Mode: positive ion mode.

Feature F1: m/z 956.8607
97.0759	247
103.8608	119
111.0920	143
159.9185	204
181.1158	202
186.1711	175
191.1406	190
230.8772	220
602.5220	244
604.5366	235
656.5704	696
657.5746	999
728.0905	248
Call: Ion formula C61H114NO6+; adduct and structure open. A better scan would help confirm this. Observed at 13.0 min. Energy setting: 35.

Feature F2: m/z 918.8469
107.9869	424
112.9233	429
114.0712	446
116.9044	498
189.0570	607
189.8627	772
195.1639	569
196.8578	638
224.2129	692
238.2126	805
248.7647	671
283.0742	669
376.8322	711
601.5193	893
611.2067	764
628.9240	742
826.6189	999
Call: Tentative composition C58H112NO6+. A better scan would help confirm this. Some main peaks are unassigned, so the spectrum may be mixed. Observed at 13.0 min. Energy setting: 35.

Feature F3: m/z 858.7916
93.0699	25
95.0854	58	C7H11+
97.1010	36
109.1011	51	C8H13+
121.1011	34
133.0857	110
135.1167	43	C10H15+
177.1120	41
211.8107	27
265.2517	31
407.2832	26
539.8185	29
575.5036	999	C37H67O4+
601.5187	382	C39H69O4+
603.5352	74	C39H71O4+
722.3040	27
727.0394	28
758.6227	29
Call: Tentative composition C55H104NO5+. Observed at 13.0 min. Energy setting: 35.

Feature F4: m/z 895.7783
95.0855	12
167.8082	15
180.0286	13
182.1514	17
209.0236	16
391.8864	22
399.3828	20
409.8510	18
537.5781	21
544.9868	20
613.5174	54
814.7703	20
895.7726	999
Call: Tentative composition C58H103O6+. A better scan would help confirm this. Observed at 13.0 min. Energy setting: 35.

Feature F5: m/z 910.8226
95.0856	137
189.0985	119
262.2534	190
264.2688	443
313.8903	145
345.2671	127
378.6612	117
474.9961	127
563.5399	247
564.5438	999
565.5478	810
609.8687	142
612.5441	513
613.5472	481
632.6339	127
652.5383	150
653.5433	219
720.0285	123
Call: Ion formula C59H108NO5+; adduct and structure open. A better scan would help confirm this. Observed at 13.0 min. Energy setting: 35.

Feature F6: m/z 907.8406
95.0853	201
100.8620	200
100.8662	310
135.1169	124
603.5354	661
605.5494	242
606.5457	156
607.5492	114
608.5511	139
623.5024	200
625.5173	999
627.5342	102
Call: Tentative composition C56H111N2O6+. This ion alone may not settle the call. The spectrum may be mixed. Observed at 13.0 min. Energy setting: 35.

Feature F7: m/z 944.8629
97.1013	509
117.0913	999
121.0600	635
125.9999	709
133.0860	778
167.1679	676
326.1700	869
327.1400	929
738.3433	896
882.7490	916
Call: Tentative composition C60H114NO6+. A better scan would help confirm this. Observed at 13.0 min. Energy setting: 35.

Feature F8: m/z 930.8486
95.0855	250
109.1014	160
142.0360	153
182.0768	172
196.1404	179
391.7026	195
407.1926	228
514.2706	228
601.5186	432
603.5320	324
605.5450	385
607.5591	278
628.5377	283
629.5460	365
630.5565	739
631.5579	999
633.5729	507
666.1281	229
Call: Ion formula C59H112NO6+; adduct and structure open. Observed at 13.0 min. Energy setting: 35.

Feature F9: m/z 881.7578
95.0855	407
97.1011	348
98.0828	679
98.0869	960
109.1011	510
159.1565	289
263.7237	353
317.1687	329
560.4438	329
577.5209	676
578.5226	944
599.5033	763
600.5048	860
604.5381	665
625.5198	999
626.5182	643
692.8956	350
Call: Tentative composition C55H102NaO6+. Observed at 13.0 min. Energy setting: 35.

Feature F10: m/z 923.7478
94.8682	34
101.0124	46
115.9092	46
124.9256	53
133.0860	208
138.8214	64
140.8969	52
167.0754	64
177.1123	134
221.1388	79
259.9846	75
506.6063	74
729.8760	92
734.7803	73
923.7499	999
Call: Ion formula C57H104KO6+; adduct and structure open. This ion alone may not settle the call. Observed at 13.0 min. Energy setting: 35.

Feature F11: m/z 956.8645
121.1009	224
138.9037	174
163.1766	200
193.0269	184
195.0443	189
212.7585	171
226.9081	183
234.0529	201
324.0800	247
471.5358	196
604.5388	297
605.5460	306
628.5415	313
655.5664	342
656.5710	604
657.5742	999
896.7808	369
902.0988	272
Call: Ion formula C61H114NO6+; adduct and structure open. Observed at 13.0 min. Energy setting: 35.

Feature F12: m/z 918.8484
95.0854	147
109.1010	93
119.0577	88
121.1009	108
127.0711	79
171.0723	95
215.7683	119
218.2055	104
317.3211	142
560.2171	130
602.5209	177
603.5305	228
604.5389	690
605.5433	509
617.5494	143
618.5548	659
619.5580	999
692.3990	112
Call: Ion formula C58H112NO6+; adduct and structure open. Observed at 13.0 min. Energy setting: 35.

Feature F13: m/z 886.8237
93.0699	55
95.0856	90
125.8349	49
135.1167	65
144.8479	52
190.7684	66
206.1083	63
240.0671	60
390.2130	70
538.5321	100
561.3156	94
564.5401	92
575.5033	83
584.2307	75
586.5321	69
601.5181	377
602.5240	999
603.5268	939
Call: Ion formula C57H108NO5+; adduct and structure open. Observed at 13.1 min. Energy setting: 35.

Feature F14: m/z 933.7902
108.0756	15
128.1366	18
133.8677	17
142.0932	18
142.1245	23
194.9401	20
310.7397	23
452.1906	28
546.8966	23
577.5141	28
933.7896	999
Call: Tentative composition C61H105O6+. A better scan would help confirm this. The spectrum may be mixed. Observed at 13.1 min. Energy setting: 35.

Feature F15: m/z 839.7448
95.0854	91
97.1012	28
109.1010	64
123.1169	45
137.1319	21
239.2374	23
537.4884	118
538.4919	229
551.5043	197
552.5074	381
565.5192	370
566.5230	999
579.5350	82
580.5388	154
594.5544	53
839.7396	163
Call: Tentative composition C53H100NaO5+. This ion alone may not settle the call. Observed at 13.1 min. Energy setting: 35.

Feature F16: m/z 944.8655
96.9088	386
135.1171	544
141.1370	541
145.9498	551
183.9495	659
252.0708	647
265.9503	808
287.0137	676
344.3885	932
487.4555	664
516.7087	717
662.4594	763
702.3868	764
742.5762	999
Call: Tentative composition C60H114NO6+. Some main peaks are unassigned, so the spectrum may be mixed. Observed at 13.1 min. Energy setting: 35.

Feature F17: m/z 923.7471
117.0913	319	C6H13O2+
125.0833	231
133.0862	999
136.8374	256
177.1125	670
307.1530	403	C17H23O5+
473.0901	398
596.7780	364
696.0004	389
745.0986	412
Call: Tentative composition C57H104KO6+. Observed at 13.1 min. Energy setting: 35.

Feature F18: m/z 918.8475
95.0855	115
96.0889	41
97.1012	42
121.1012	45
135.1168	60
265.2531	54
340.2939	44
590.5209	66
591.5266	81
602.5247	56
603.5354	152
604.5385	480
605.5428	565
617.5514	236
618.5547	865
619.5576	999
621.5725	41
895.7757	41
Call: Ion formula C58H112NO6+; adduct and structure open. Observed at 13.1 min. Energy setting: 35.

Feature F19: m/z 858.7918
95.0854	62	C7H11+
109.1010	33
121.1010	32
135.1167	32
240.2685	34
265.2523	20
573.4882	124	C37H65O4+
575.5036	241	C37H67O4+
601.5195	999	C39H69O4+
Call: Tentative composition C55H104NO5+. Observed at 13.1 min. Energy setting: 35.

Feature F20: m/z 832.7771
89.0596	31
95.0853	57	C7H11+
109.1010	39
123.1166	20
133.0858	33
240.2688	26
547.4727	154	C35H63O4+
549.4884	75	C35H65O4+
575.5037	999	C37H67O4+
Call: C53H102NO5+; most likely C53H98O5 as [M+NH4]+. No structure assigned. Estimated probability 0.85. Observed at 13.1 min. Energy setting: 35.

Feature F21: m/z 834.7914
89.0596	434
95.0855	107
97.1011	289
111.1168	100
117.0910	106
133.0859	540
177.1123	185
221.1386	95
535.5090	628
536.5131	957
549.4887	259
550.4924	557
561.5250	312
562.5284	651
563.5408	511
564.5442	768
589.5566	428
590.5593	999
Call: Ion formula C53H104NO5+; adduct and structure open. Observed at 13.1 min. Energy setting: 35.

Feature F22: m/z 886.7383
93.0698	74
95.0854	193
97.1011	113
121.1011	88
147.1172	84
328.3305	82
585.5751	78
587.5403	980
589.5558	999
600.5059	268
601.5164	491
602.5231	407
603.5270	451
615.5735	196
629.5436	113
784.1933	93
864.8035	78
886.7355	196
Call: Small ions: 147.1172 C11H15+, 121.1011 C9H13+, 97.1011 C7H13+, 95.0854 C7H11+, 93.0698 C7H9+. No formula scored well. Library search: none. The spectrum may be mixed. Observed at 13.1 min. Energy setting: 35.

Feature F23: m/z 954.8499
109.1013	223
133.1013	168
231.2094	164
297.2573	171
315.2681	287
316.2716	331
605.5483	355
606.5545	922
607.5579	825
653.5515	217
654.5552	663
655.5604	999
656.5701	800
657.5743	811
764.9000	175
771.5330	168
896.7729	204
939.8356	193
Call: Ion formula C61H112NO6+; adduct and structure open. Observed at 13.1 min. Energy setting: 35.

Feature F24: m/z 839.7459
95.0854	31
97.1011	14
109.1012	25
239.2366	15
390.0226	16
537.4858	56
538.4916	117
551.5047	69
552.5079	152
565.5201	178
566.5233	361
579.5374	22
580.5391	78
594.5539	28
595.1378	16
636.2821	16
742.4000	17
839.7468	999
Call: Ion formula C53H100NaO5+; adduct and structure open. This ion alone may not settle the call. The spectrum may be mixed. Observed at 13.1 min. Energy setting: 35.

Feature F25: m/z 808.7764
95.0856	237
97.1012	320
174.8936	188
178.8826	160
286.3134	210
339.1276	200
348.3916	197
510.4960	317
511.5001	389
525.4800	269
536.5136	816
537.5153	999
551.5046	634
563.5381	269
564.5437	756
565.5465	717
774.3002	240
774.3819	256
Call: Tentative composition C51H102NO5+. Observed at 13.1 min. Energy setting: 35.

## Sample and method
Organism or sample type: Homo sapiens
Instrument: Obitrap ID-X Tribrid
Time: 2-10 days (fresh, pre-placement)
Clinical group: deceased body donor
Method: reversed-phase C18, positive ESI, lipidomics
Material: tibial bone
Decomposition stage: Fresh
Data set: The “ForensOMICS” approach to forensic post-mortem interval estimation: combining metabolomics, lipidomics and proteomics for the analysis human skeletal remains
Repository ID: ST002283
